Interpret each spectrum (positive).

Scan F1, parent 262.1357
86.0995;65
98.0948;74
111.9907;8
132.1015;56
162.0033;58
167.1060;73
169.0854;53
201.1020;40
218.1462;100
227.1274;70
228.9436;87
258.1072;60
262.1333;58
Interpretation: Losses from the precursor: CO2 to 218.1462. Low-mass fragments fit 98.0948 C6H12N+. Eluted at 114 s.

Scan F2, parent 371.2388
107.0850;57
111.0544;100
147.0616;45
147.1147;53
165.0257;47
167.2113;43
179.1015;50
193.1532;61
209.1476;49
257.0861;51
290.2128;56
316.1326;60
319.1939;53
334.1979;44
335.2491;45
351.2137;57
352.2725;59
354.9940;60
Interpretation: Not annotated. Eluted at 296 s.

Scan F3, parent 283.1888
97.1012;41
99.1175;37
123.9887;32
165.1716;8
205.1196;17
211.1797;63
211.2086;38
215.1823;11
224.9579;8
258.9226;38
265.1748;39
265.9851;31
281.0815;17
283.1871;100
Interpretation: Low-mass fragments fit 99.1175 C7H15+, 97.1012 C7H13+. Eluted at 330 s.

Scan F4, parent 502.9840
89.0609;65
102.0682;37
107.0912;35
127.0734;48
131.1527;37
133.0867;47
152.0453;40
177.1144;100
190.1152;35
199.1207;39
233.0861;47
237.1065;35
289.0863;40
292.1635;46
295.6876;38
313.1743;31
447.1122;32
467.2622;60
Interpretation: Low-mass fragments fit 131.1527 C7H19N2+, 89.0609 C4H9O2+. Commonly read as 89.0609 (polyethylene glycol unit), though other structures fit. Eluted at 232 s.

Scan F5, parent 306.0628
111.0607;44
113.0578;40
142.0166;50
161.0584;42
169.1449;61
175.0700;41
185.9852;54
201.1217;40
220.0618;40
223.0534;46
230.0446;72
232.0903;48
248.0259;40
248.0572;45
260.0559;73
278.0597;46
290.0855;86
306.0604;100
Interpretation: Losses from the precursor: CH2O2 to 260.0559, C3H2O3 to 220.0618. Eluted at 53 s.

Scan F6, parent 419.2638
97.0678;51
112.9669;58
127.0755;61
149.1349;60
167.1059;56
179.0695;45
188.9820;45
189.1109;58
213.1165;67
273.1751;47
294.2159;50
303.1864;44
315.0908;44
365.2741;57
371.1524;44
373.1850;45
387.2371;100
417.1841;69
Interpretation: Losses from the precursor: CH4O to 387.2371. Eluted at 271 s.

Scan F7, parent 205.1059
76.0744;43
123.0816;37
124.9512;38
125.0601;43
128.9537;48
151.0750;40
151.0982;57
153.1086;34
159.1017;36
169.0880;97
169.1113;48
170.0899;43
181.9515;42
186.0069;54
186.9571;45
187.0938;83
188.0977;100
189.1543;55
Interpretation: Losses from the precursor: H2O to 187.0938, 3 H2O to 151.0750. Low-mass fragments fit 76.0744 C3H10NO+. Eluted at 142 s.

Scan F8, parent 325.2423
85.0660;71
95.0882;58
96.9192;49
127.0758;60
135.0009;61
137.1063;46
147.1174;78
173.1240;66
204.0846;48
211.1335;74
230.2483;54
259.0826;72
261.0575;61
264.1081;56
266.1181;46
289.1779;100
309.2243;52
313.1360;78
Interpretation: Low-mass fragments fit 147.1174 C11H15+, 85.0660 C5H9O+. Eluted at 307 s.

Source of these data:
Sample origin: Homo sapiens
Instrument: maXis
Run details: time: week 5.5; method: C18 positive ESI, maXis Q-TOF; treatment: common beauty products applied; clinical group: healthy; material: skin swab, Face
Study: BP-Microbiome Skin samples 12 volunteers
